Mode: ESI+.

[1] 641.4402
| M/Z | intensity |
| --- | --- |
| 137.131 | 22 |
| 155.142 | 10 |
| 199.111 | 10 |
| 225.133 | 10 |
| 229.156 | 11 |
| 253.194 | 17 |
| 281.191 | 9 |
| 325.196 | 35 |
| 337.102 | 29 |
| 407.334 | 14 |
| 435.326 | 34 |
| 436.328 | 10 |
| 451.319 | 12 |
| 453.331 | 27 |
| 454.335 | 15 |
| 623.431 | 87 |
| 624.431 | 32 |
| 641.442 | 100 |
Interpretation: Neutral losses: H2O to 623.431. Candidate ion formulas, none certain: C37H62NaO7+ (score 0.34, explains 88%). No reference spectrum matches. RT 6.8 min.

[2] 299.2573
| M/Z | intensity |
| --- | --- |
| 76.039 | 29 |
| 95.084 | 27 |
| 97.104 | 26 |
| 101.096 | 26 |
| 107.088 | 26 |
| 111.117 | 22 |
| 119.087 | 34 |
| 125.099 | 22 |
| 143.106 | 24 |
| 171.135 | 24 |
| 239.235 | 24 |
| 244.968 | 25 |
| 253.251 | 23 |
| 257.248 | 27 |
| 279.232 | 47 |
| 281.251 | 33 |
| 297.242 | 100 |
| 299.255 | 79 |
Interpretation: Composition C18H35O3+; not identified further. RT 6.7 min.

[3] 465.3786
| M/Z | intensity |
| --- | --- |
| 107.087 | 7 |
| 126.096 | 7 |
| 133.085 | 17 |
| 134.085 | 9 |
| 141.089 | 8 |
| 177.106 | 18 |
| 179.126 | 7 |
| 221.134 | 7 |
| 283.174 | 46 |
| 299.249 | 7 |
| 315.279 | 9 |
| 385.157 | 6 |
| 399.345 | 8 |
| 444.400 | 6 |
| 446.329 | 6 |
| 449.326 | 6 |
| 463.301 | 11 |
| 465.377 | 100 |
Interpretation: Tentative composition C25H53O7+. RT 6.7 min.

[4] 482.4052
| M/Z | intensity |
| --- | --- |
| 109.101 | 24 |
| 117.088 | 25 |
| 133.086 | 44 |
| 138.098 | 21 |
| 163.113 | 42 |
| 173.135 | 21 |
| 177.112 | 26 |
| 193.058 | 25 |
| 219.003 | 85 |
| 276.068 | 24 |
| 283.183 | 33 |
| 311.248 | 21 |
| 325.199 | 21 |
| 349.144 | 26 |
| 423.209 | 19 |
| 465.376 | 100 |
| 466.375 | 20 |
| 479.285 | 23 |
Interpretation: Tentative composition C25H56NO7+. Another ion of the same compound would help confirm this. Some main peaks are unassigned, so the spectrum may be mixed. RT 6.7 min.

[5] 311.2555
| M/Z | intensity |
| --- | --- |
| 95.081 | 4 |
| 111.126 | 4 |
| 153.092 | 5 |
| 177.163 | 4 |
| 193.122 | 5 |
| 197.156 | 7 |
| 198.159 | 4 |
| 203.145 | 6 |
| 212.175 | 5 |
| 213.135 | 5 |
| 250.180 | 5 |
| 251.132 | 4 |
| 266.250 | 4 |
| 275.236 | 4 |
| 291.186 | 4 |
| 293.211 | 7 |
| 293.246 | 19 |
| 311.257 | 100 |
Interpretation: Tentative composition C19H35O3+. This scan alone may not settle the call. RT 6.7 min.

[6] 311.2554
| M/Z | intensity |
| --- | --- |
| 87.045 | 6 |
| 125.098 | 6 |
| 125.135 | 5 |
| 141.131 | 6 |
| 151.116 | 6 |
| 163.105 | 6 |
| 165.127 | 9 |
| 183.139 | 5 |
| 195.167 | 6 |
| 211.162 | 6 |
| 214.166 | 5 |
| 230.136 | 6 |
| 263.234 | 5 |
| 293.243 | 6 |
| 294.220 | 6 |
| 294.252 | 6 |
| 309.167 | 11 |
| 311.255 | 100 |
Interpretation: Tentative composition C19H35O3+. This scan alone may not settle the call. RT 6.7 min.

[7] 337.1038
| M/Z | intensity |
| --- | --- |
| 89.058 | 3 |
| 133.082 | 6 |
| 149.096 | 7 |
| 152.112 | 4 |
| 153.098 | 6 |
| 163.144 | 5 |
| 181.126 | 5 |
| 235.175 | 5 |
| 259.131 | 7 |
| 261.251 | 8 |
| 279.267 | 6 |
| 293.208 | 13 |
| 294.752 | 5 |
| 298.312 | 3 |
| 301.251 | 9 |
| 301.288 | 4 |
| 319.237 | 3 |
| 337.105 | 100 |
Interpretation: Tentative composition C18H18NaO5+. Another ion of the same compound would help confirm this. RT 6.7 min.

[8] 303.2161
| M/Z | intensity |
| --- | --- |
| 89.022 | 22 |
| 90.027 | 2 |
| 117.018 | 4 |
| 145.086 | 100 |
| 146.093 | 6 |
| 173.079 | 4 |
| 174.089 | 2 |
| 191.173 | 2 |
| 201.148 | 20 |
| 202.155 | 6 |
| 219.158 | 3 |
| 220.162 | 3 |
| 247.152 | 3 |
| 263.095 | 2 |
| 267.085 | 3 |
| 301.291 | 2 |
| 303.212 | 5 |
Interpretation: [M+H]+ of C16H30O5, probably dibutyl 2-butoxybutanedioate, CCCCOC(=O)CC(OCCCC)C(=O)OCCCC. RT 6.8 min.
Peak assignments: 89.022 = C3H5O3+; 145.086 = C7H13O3+; 201.148 = C11H21O3+
Ranked candidates for C16H30O5 [M+H]+: dibutyl 2-butoxybutanedioate, CCCCOC(=O)CC(OCCCC)C(=O)OCCCC, p=71%; bis(2-methylpropyl) 2-(2-methylpropoxy)butanedioate, CC(C)COC(=O)CC(OCC(C)C)C(=O)OCC(C)C, p=3%; something else, p=26%

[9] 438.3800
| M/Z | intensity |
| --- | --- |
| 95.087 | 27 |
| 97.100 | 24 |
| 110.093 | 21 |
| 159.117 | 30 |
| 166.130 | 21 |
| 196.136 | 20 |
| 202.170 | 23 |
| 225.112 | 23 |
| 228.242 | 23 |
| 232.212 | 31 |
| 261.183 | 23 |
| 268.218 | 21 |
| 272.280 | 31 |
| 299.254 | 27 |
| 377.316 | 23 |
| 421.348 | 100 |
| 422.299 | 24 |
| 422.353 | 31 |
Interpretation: Fragments with one fitting formula: 159.117 C12H15+, 97.100 C7H13+, 95.087 C7H11+. Formula: undetermined. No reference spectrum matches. RT 6.8 min.

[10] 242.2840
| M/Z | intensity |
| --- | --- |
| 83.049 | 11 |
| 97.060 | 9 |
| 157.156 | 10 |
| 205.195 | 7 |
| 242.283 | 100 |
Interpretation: Tentative composition C16H36N+. RT 6.7 min.

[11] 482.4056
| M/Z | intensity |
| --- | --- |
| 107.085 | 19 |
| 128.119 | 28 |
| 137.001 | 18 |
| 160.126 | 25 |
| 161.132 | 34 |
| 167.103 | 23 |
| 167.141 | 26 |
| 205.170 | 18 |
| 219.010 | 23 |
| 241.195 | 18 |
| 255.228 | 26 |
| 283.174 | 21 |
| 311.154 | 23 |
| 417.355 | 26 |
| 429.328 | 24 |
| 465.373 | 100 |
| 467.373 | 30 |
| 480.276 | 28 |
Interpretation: Fragments with one fitting formula: 161.132 C12H17+, 107.085 C8H11+. Formula: undetermined. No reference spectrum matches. RT 6.8 min.

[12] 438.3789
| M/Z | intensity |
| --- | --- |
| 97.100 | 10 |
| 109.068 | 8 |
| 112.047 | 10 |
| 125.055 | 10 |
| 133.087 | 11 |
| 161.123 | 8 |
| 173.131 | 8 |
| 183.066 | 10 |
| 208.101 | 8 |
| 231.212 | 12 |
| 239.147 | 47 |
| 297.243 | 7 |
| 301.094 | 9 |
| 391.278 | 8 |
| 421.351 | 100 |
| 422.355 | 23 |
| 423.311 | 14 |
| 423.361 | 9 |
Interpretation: Tentative composition C23H52NO6+. Another ion of the same compound would help confirm this. RT 6.7 min.
Peak assignments: 97.100 = C7H13+; 173.131 = C13H17+; 231.212 = C17H27+; 239.147 = C10H23O6+; 421.351 = C23H49O6+

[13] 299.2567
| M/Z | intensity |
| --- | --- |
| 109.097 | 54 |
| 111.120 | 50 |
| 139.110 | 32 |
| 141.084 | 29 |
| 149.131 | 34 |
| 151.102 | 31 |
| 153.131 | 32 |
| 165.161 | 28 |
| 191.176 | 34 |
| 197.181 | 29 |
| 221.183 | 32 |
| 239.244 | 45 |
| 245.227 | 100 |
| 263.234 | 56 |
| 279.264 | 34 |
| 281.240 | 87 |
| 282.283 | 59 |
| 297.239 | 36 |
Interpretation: Neutral losses: 2 H2O to 263.234, 3 H2O to 245.227. Formula: undetermined. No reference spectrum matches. RT 6.8 min.

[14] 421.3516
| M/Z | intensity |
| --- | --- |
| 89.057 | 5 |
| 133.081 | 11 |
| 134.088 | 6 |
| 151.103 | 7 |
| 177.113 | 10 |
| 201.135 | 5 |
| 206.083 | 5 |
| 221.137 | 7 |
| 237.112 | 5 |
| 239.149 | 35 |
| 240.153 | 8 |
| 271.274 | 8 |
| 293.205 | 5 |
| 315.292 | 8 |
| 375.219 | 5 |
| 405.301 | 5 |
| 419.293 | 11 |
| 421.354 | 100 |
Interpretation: Tentative composition C23H49O6+. RT 6.7 min.

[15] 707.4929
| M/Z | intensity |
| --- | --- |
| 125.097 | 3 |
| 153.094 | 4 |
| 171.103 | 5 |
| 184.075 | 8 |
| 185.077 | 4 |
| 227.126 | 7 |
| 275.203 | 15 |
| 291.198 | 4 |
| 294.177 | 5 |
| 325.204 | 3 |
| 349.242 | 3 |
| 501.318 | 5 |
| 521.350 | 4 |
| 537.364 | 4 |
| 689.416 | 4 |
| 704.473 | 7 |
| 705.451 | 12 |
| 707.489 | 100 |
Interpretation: Fragments with one fitting formula: 125.097 C8H13O+. Formula: undetermined. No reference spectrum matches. RT 6.7 min.

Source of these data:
MS platform: maXis
Sample metadata: run type: blank
Project: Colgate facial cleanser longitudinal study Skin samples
Keywords: Facial cleanser, skin, temporal
Repository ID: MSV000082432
